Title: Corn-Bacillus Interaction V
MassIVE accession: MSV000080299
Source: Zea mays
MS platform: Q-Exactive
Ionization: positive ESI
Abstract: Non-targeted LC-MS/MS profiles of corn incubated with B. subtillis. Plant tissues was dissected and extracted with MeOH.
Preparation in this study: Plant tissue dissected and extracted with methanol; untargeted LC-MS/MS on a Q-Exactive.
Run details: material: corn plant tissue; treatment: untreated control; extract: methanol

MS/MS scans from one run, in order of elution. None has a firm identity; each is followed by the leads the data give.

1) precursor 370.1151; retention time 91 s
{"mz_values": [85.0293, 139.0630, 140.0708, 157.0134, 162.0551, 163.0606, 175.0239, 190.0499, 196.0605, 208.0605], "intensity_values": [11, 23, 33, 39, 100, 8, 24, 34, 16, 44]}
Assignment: C16H20NO9+; most likely C16H19NO9 as [M+H]+. No structure assigned.
Assigned peaks: 85.0293: C4H5O2+; 139.0630: C7H9NO2+•; 140.0708: C7H10NO2+; 157.0134: C6H5O5+; 162.0551: C9H8NO2+; 175.0239: C6H7O6+; 190.0499: C10H8NO3+; 196.0605: C9H10NO4+; 208.0605: C10H10NO4+

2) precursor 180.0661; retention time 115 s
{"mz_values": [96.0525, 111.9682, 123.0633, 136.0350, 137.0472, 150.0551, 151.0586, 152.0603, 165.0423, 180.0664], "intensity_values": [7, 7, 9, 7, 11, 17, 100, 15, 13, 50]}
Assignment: Ion formula C9H10NO3+; adduct and structure open. Possibly formed in the source.

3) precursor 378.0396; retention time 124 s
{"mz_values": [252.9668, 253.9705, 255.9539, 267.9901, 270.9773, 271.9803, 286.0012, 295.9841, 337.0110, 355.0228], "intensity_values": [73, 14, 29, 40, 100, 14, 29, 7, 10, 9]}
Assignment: Tentative formulas, best first: C16H13FN3O3S2+, score 0.45. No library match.

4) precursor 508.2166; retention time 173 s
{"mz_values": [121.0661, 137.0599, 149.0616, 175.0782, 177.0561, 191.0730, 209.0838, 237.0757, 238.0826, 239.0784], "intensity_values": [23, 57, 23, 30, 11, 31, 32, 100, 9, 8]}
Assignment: Ion formula probably C25H34NO10+. This scan alone may not settle the call.
Assigned peaks: 137.0599: C8H9O2+; 191.0730: C14H9N+•; 209.0838: C14H11NO+•; 237.0757: C12H13O5+

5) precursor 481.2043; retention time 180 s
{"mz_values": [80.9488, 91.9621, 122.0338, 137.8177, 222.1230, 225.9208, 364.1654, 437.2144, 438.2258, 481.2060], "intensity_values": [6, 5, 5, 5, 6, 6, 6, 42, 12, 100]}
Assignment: [M+Na]+ of C22H34O10; a weak lead is CC1=CC(=O)CC(C)(C)C1CCC(C)OC1OC(COC(=O)CC(=O)O)C(O)C(O)C1O or something close to it. Another ion of the same compound would help confirm this.
Assigned peaks: 437.2144: C21H34NaO8+ (CO2 lost); 481.2060: C22H34NaO10+ precursor

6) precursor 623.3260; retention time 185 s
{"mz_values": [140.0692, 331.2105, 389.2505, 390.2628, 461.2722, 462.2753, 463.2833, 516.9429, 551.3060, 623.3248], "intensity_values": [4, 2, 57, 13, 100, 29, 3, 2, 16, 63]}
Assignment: Neutral losses: C6H10O5 to 461.2722. Tentative formulas, best first: C33H51O9S+, score 0.08. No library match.

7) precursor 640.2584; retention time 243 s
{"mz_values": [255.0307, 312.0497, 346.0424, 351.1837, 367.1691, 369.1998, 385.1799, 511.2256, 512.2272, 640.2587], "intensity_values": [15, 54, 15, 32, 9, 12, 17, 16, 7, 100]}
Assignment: Tentative formulas, best first: C34H44NO7P2+, score 0.10. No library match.

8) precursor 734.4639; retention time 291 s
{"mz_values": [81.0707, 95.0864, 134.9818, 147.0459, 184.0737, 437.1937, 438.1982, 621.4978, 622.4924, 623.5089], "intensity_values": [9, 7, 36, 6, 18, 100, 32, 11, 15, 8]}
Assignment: Low-mass fragments fit 95.0864 C7H11+, 81.0707 C6H9+. No formula scored well. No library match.

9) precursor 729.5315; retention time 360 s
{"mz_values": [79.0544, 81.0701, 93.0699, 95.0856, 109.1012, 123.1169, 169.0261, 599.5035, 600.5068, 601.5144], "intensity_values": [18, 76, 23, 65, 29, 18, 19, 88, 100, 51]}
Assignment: Low-mass fragments fit 123.1169 C9H15+, 109.1012 C8H13+, 95.0856 C7H11+, 93.0699 C7H9+, 81.0701 C6H9+, 79.0544 C6H7+. No formula scored well. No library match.

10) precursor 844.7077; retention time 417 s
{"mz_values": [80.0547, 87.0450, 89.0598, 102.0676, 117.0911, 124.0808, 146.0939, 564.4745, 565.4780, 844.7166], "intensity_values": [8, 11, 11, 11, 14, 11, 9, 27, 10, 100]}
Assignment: Low-mass fragments fit 89.0598 C4H9O2+, 87.0450 C4H7O2+. Commonly read as 89.0598 (polyethylene glycol unit), though other structures fit. No formula scored well. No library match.

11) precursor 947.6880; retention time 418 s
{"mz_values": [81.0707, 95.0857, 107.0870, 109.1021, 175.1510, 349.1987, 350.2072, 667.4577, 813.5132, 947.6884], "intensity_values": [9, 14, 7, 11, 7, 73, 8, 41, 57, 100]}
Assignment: Low-mass fragments fit 109.1021 C8H13+, 95.0857 C7H11+, 81.0707 C6H9+. No formula scored well. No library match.
